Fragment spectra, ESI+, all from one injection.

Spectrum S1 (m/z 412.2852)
STRONG [above 50% of base peak]	412.2858 [C21H43NNaO3S+ precursor]
MEDIUM [10-50%]	160.0967 [C7H14NO3+],348.2874 [C20H39NNaO2+]
WEAK [below 10%]	114.0914 [C6H12NO+],120.0420,132.0658 [C5H10NO3+],132.1022 [C6H14NO2+],208.1308 [C10H19NNaO2+],304.2622 [C18H35NNaO+],349.6729,350.1728
-> Likely formula C21H43NO3S ([M+Na]+, ion C21H43NNaO3S+). This ion alone may not settle the call. Retention time: 5.5 min.

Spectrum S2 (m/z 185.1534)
STRONG [above 50% of base peak]	69.0702 [C5H9+],83.0857 [C6H11+],149.1326 [C11H17+]
MEDIUM [10-50%]	55.0547 [C4H7+],57.0704 [C4H9+],67.0546 [C5H7+],71.0858 [C5H11+],81.0700 [C6H9+],93.0699 [C7H9+],95.0855 [C7H11+],97.0648 [C6H9O+],97.1012 [C7H13+],107.0855 [C8H11+],109.1012 [C8H13+],111.0804 [C7H11O+],121.1012 [C9H13+],167.1431 [C11H19O+]
WEAK [below 10%]	57.0340 [C3H5O+],71.0494 [C4H7O+],79.0544 [C6H7+],83.0493 [C5H7O+],85.0649 [C5H9O+],85.1013 [C6H13+],101.0597 [C5H9O2+],115.0754 [C6H11O2+],123.1168 [C9H15+],125.0961 [C8H13O+],125.1324 [C9H17+]
-> Likely delta-Undecalactone, CCCCCCC1CCCC(=O)O1 or a close isomer (C11H20O2, [M+H]+). Retention time: 5.8 min.
Chance of each structure: delta-Undecalactone, CCCCCCC1CCCC(=O)O1 as [M+H]+ (0.24); 11-hydroxyundecanoic acid, O=C(O)CCCCCCCCCCO as [M+H-H2O]+ (0.06); CCCCCCC1(C)CCC(=O)O1 as [M+H]+ (0.04); other (0.66)

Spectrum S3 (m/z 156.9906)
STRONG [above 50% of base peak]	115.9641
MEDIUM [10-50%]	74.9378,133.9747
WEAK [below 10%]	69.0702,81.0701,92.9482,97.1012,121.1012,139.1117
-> Reads as inorganic or metal-containing ion. Retention time: 5.8 min.

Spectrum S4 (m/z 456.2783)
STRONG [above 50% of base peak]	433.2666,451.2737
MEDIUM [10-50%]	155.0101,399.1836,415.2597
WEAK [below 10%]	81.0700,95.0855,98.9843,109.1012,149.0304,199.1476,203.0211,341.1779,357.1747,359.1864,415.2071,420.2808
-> By mass alone: 109.1012 C8H13+, 95.0855 C7H11+. No formula scored well. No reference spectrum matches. Retention time: 5.7 min.

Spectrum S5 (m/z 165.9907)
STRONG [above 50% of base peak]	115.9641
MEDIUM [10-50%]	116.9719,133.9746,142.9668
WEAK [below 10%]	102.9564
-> Reads as inorganic or metal-containing ion. Retention time: 5.4 min.

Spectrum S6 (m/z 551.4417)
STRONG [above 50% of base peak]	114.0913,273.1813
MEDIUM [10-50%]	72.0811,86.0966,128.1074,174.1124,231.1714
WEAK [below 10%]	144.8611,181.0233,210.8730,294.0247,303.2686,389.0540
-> Tentative formulas, best first: C32H59N2O5+ (score 0.85, explains 70%). Assuming C32H59N2O5+: main product ions: 303.2686 C21H35O+, 273.1813 C13H25N2O4+, 174.1124 C8H16NO3+, 128.1074 C7H14NO+, 114.0913 C6H12NO+, 86.0966 C5H12N+, 72.0811 C4H10N+. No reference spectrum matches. Retention time: 5.7 min.

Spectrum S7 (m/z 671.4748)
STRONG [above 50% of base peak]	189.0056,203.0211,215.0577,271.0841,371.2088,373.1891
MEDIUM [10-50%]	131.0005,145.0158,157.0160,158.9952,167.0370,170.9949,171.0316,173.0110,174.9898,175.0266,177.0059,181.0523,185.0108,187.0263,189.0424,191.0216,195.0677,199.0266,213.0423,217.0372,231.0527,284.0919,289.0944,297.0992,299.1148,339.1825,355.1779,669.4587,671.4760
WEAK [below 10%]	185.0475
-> Tentative formulas, best first: C36H68N2O7P+ (score 0.18, explains 100%). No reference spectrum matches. Retention time: 5.8 min.

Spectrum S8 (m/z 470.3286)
STRONG [above 50% of base peak]	192.0688 [C7H14NO3S+]
MEDIUM [10-50%]	118.0497 [C4H8NO3+],133.0316 [C5H9O2S+],146.0632 [C6H12NOS+]
WEAK [below 10%]	72.0450 [C3H6NO+],98.0602 [C5H8NO+],104.0530 [C4H10NS+],205.1891,456.3323
-> Tentative composition C26H48NO4S+. Retention time: 5.6 min.

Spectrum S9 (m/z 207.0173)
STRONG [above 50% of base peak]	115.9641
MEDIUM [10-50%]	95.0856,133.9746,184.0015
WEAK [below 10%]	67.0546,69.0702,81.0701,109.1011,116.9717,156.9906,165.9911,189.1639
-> Reads as inorganic or metal-containing ion. A better scan would help confirm this. Retention time: 5.6 min.

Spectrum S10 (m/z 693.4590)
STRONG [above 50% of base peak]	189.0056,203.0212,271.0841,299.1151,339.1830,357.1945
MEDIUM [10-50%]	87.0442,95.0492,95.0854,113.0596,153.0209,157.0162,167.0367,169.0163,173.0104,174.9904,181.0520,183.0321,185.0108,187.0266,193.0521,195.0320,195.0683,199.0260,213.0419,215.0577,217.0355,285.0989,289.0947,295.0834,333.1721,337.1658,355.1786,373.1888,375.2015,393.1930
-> By mass alone: 113.0596 C6H9O2+, 95.0854 C7H11+, 95.0492 C6H7O+, 87.0442 C4H7O2+. No formula scored well. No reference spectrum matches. Retention time: 5.9 min.

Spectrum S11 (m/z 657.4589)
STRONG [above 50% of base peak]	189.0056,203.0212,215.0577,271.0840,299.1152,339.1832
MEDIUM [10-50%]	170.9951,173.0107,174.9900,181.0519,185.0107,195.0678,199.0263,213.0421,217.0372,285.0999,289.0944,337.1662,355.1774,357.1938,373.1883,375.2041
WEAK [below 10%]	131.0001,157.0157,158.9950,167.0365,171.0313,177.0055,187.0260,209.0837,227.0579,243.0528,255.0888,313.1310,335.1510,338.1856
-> Tentative formulas, best first: C35H66N2O7P+ (score 0.26, explains 100%). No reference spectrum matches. Retention time: 5.8 min.

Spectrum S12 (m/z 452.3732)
STRONG [above 50% of base peak]	174.1125 [C8H16NO3+]
MEDIUM [10-50%]	128.1070,146.1174
WEAK [below 10%]	86.0965,452.3720 [C27H50NO4+ precursor]
-> Tentative composition C27H50NO4+. A better scan would help confirm this. Retention time: 5.5 min.

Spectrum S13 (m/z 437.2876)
STRONG [above 50% of base peak]	377.2664 [C21H38NaO4+],437.2869 [C23H42NaO6+ precursor]
MEDIUM [10-50%]	95.0856 [C7H11+],107.0859 [C8H11+]
WEAK [below 10%]	69.0701 [C5H9+],109.1014 [C8H13+],121.1011 [C9H13+],135.1168 [C10H15+],147.1172 [C11H15+],160.8902,173.1324 [C13H17+],252.2519,391.0516,419.3399
-> Tentative composition C23H42NaO6+. Retention time: 5.6 min.

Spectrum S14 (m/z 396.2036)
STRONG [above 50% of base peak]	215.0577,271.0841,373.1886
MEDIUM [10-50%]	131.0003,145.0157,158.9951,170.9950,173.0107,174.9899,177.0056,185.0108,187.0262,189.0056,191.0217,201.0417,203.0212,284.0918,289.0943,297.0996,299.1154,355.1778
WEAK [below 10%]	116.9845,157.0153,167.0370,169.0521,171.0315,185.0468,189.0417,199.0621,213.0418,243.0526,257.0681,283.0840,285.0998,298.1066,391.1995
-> Reads as metal adduct ion. Retention time: 5.9 min.

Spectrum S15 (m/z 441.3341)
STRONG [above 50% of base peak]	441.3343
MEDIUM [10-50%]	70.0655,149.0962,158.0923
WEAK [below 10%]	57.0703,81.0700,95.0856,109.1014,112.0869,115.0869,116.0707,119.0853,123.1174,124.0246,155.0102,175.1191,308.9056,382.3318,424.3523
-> By mass alone: 158.0923 C6H12N3O2+, 149.0962 C10H13O+, 123.1174 C9H15+, 119.0853 C9H11+, 116.0707 C5H10NO2+, 115.0869 C5H11N2O+, 112.0869 C5H10N3+, 109.1014 C8H13+, 95.0856 C7H11+, 81.0700 C6H9+, 70.0655 C4H8N+, 57.0703 C4H9+. Commonly read as 70.0655 (proline immonium), though other structures fit. No formula scored well. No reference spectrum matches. Retention time: 5.5 min.

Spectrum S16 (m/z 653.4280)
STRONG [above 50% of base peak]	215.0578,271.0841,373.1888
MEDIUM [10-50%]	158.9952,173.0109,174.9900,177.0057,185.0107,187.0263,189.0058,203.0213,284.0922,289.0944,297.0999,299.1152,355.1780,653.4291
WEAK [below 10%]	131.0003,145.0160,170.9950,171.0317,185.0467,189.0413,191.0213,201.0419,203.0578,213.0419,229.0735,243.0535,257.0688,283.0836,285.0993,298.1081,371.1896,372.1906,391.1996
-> Tentative formulas, best first: C35H62N2O7P+ (score 0.52, explains 100%). If right, neutral C35H61N2O7P, [M+H]+. Assuming C35H62N2O7P+: fragments: 391.1996 C17H32N2O6P+, 373.1888 C17H30N2O5P+, 355.1780 C17H28N2O4P+, 299.1152 C13H20N2O4P+, 298.1081 C17H16NO4+, 297.0999 C13H18N2O4P+, 289.0944 C11H18N2O5P+, 285.0993 C12H18N2O4P+, 284.0922 C16H14NO4+, 283.0836 C12H16N2O4P+, 271.0841 C11H16N2O4P+, 257.0688 C10H14N2O4P+, 243.0535 C9H12N2O4P+, 229.0735 C9H14N2O3P+, 215.0578 C8H12N2O3P+, 213.0419 C8H10N2O3P+, 203.0578 C7H12N2O3P+, 203.0213 C6H8N2O4P+, 201.0419 C7H10N2O3P+, 191.0213 C5H8N2O4P+, 189.0058 C5H6N2O4P+, 187.0263 C6H8N2O3P+, 185.0107 C6H6N2O3P+, 177.0057 C4H6N2O4P+, 174.9900 C4H4N2O4P+, 173.0109 C5H6N2O3P+, 170.9950 C5H4N2O3P+, 158.9952 C4H4N2O3P+. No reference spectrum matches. Retention time: 6.0 min.

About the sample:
Species: Homo sapiens
MS platform: Q Exactive
Sample metadata: time: day 0 of diet; material: feces; treatment: Rox diet; clinical group: rheumatoid arthritis
Title: Pilot Data - Human Rheumatoid arthritis
